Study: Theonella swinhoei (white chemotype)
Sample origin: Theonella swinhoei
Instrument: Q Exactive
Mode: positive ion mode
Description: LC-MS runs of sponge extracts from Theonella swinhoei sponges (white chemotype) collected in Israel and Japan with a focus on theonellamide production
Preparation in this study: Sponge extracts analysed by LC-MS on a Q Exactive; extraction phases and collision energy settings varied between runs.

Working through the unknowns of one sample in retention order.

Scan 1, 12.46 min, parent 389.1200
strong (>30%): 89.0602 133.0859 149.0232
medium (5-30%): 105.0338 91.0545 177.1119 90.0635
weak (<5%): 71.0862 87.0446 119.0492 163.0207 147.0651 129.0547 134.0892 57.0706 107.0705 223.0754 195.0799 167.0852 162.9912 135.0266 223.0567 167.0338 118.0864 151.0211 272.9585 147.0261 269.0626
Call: Small ions: 91.0545 C7H7+, 89.0602 C4H9O2+. Possible markers: 89.0602 (polyethylene glycol unit).

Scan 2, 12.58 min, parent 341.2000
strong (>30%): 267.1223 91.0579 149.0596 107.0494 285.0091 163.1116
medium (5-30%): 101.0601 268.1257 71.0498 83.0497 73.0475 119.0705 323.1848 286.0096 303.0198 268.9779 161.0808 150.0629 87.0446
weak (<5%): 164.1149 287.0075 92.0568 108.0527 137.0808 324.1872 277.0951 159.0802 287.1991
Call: Small ions: 119.0705 C5H11O3+, 107.0494 C7H7O+, 101.0601 C5H9O2+, 87.0446 C4H7O2+, 83.0497 C5H7O+, 71.0498 C4H7O+.

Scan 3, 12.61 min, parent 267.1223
strong (>30%): 107.0495 [C7H7O+] 89.0602 [C4H9O2+] 74.0971 98.9847 136.0618
medium (5-30%): 73.0291 [C3H5O2+] 197.1147 95.0860 [C7H11+] 91.0581 57.0707 [C4H9+] 71.0498 [C4H7O+] 83.0496 [C5H7O+] 81.0704 [C6H9+] 109.1014 [C8H13+] 83.0860 [C6H11+] 87.0445 [C4H7O2+] 55.0551 [C4H7+] 133.0859 [C6H13O3+] 71.0862 [C5H11+] 69.0706 [C5H9+] 59.0500 [C3H7O+] 107.0858 [C8H11+] 159.0804 [C11H11O+] 267.1218 [C14H19O5+ precursor] 67.0549 [C5H7+] 101.0600 [C5H9O2+] 108.0527 119.0855 [C9H11+]
Call: Best ion formula, uncertain: C14H19O5+. Estimated probability 0.87.
Ranked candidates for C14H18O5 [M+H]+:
- Methyl 4,6-O-benzylidene-3-deoxy-a-glucopyranoside, COC1OC2COC(c3ccccc3)OC2CC1O: 15%
- CC1(O)COC2COC(c3ccccc3)OC2C1O: 3%
- other: 82%

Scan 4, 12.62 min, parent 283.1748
strong (>30%): 89.0602 [C4H9O2+]
medium (5-30%): 133.0859 [C6H13O3+] 107.0494 [C7H7O+] 240.2318
weak (<5%): 90.0635 71.0497 87.0445 107.0706 57.0706 95.0860 83.0497 177.1122 73.0291 71.0863 83.0861 69.0707 267.1221 134.0891 81.0703 268.9782 109.1016
Call: [M+H]+ of C12H26O7; probably Hexaethylene glycol, OCCOCCOCCOCCOCCOCCO or a near isomer. Class: Organooxygen compounds. Estimated probability 0.89.
Ranked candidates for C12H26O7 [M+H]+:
- Hexaethylene glycol, OCCOCCOCCOCCOCCOCCO: 46%
- other: 54%

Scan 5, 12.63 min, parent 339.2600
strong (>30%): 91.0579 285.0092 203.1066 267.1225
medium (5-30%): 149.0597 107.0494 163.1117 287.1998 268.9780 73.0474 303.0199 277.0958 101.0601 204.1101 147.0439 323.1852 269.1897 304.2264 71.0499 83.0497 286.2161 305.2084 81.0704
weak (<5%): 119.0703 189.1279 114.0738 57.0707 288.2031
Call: Small ions: 107.0494 C7H7O+, 101.0601 C5H9O2+, 83.0497 C5H7O+, 81.0704 C6H9+, 71.0499 C4H7O+.

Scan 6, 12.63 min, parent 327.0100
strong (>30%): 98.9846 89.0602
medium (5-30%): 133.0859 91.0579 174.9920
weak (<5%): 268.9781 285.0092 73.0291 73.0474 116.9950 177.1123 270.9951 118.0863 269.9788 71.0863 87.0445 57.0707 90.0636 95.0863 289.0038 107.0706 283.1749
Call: Small ions: 89.0602 C4H9O2+. Possible markers: 89.0602 (polyethylene glycol unit).

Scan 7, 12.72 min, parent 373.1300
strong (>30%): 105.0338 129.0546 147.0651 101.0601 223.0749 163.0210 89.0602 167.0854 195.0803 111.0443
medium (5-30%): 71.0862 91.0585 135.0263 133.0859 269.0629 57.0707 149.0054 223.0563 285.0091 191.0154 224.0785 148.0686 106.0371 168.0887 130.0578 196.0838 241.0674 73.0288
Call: Small ions: 133.0859 C6H13O3+, 129.0546 C6H9O3+, 111.0443 C6H7O2+, 101.0601 C5H9O2+, 89.0602 C4H9O2+, 73.0288 C3H5O2+, 71.0862 C5H11+. Possible markers: 133.0859 (polyethylene glycol unit), 89.0602 (polyethylene glycol unit).

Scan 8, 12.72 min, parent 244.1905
strong (>30%): 226.1798 180.1745 [C12H22N+ (loss of CH2O2 + H2O)] 163.1479 [C12H19+ (loss of CH7NO3)]
medium (5-30%): 81.0704 [C6H9+] 83.0860 [C6H11+] 95.0859 [C7H11+] 107.0858 [C8H11+] 181.1584 [C12H21O+ (loss of CH5NO2)] 97.1015 [C7H13+] 121.1013 [C9H13+] 227.1832 198.1850 [C12H24NO+ (loss of CH2O2)] 102.0917 [C5H12NO+] 173.1322 [C13H17+ (loss of H9NO3)] 181.1776 111.0807 [C7H11O+] 67.0549 [C5H7+] 123.1169 [C9H15+] 69.0706 [C5H9+] 93.0703 [C7H9+] 124.1121 [C8H14N+] 164.1514 97.0652 [C6H9O+] 57.0707 [C4H9+] 114.0915 [C6H12NO+] 100.0760 [C5H10NO+] 71.0862 [C5H11+] 109.1015 [C8H13+]
Call: C13H26NO3+; most likely C13H25NO3 as [M+H]+. No structure assigned. Class: Fatty Acyls. Estimated probability 0.97.
Ranked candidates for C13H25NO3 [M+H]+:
- 13-amino-13-oxotridecanoic acid, NC(=O)CCCCCCCCCCCC(=O)O (in silico): 21%
- other: 79%

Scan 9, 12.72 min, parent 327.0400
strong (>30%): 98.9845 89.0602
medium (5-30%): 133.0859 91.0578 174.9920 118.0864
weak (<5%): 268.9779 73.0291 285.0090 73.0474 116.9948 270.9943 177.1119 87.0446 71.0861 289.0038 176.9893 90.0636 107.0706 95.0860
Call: Small ions: 118.0864 C5H12NO2+, 89.0602 C4H9O2+. Possible markers: 89.0602 (polyethylene glycol unit).

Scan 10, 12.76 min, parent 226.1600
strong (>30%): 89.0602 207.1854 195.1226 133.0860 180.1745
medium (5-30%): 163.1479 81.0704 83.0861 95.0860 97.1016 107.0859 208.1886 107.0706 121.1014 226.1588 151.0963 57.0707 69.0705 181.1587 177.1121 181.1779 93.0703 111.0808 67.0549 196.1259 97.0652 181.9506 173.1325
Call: Small ions: 173.1325 C13H17+, 121.1014 C9H13+, 107.0859 C8H11+, 95.0860 C7H11+, 93.0703 C7H9+, 81.0704 C6H9+, 69.0705 C5H9+, 67.0549 C5H7+.

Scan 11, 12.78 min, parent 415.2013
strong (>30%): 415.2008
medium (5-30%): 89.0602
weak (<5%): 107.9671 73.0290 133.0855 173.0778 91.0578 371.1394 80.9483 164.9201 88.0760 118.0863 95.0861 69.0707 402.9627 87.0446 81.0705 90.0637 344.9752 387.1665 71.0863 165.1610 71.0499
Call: Small ions: 118.0863 C5H12NO2+, 95.0861 C7H11+, 89.0602 C4H9O2+, 88.0760 C4H10NO+, 87.0446 C4H7O2+, 73.0290 C3H5O2+. Possible markers: 89.0602 (polyethylene glycol unit).

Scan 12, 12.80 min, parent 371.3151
strong (>30%): 129.0546 [C6H9O3+] 147.0650 [C6H11O4+] 101.0600 [C5H9O2+] 89.0602 111.0443 [C6H7O2+] 91.0579 71.0862 [C5H11+]
medium (5-30%): 57.0707 [C4H9+] 133.0858 285.0092 105.0338 [C7H5O+] 83.0497 [C5H7O+] 55.0550 [C4H7+] 73.0291 [C3H5O2+] 73.0473 267.0443 130.0580 167.0852
weak (<5%): 223.0755 102.0633 303.0190 87.0445 [C4H7O2+] 148.0681 163.0209 195.0804 112.0475 167.0553 299.0611
Call: [M+H]+ of C22H42O4; probably Di(2-ethylhexyl) adipate, CCCCC(CC)COC(=O)CCCCC(=O)OCC(CC)CCCC or a near isomer. Class: Fatty Acyls. Estimated probability 0.83.
Ranked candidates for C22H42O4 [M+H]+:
- Di(2-ethylhexyl) adipate, CCCCC(CC)COC(=O)CCCCC(=O)OCC(CC)CCCC: 41%
- other: 59%

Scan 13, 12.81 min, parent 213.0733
strong (>30%): 89.0602 [C4H9O2+] 133.0859 [C6H13O3+ (loss of C2HNaO2)]
medium (5-30%): 195.1226 88.0762 213.0731 [C8H14NaO5+ precursor] 107.0705 [C4H11O3+] 151.0965 90.0635
weak (<5%): 177.1119 134.0889 107.0860 109.1013 196.1263 86.0970 141.0006 211.1438 95.0860 87.0444 70.0658
Call: C8H14NaO5+; most likely C8H14O5 as [M+Na]+. No structure assigned. Another ion of the same compound would help confirm this. Estimated probability 0.89.

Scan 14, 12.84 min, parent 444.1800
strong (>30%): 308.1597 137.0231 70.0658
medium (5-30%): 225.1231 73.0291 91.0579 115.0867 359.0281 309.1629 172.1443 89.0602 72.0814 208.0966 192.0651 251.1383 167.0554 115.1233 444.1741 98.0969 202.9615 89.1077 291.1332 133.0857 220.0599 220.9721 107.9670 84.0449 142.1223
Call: Small ions: 115.1233 C6H15N2+, 115.0867 C5H11N2O+, 98.0969 C6H12N+, 89.1077 C4H13N2+, 89.0602 C4H9O2+, 84.0449 C4H6NO+, 73.0291 C3H5O2+, 72.0814 C4H10N+, 70.0658 C4H8N+. Possible markers: 89.0602 (polyethylene glycol unit), 70.0658 (proline immonium).

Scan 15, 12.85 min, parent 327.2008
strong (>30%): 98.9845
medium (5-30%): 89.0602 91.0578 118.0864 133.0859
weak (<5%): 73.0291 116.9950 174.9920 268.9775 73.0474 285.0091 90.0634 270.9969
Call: Composition C14H31O8+; not identified further. Another ion of the same compound would help confirm this. Some main peaks are unassigned, so the spectrum may be mixed.

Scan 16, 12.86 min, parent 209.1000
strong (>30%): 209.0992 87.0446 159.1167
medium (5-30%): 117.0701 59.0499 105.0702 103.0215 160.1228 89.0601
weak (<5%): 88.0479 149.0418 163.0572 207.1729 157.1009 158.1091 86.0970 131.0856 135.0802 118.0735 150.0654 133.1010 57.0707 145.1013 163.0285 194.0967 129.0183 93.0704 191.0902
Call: Best ion formula, uncertain: C12H17OS+. The call may need more than this one scan.

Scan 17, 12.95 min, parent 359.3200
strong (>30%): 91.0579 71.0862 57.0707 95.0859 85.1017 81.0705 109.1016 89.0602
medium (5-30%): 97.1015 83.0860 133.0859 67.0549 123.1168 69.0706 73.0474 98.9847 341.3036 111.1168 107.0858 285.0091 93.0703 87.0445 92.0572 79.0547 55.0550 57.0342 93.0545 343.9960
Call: Small ions: 123.1168 C9H15+, 111.1168 C8H15+, 109.1016 C8H13+, 107.0858 C8H11+, 97.1015 C7H13+, 95.0859 C7H11+, 93.0703 C7H9+, 93.0545 C3H9O3+, 89.0602 C4H9O2+, 87.0445 C4H7O2+, 85.1017 C6H13+, 83.0860 C6H11+, 81.0705 C6H9+, 79.0547 C6H7+, 71.0862 C5H11+, 69.0706 C5H9+, 67.0549 C5H7+, 57.0342 C3H5O+. Possible markers: 89.0602 (polyethylene glycol unit).

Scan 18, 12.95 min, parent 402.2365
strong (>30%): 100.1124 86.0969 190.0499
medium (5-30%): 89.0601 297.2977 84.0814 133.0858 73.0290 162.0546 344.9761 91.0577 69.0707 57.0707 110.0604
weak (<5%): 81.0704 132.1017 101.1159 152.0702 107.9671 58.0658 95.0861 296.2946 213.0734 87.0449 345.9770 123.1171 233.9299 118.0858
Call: Small ions: 110.0604 C6H8NO+, 100.1124 C6H14N+, 89.0601 C4H9O2+, 86.0969 C5H12N+, 84.0814 C5H10N+, 73.0290 C3H5O2+. Possible markers: 89.0601 (polyethylene glycol unit), 86.0969 (leucine or isoleucine immonium), 84.0814 (lysine or pipecolate immonium).

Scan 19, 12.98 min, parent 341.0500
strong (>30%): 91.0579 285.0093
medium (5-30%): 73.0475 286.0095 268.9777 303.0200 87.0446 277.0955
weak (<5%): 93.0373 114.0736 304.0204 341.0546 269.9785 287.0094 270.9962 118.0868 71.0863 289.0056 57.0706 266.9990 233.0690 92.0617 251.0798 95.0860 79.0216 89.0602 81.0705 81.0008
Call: Likely metal adduct ion. Estimated probability 0.96.
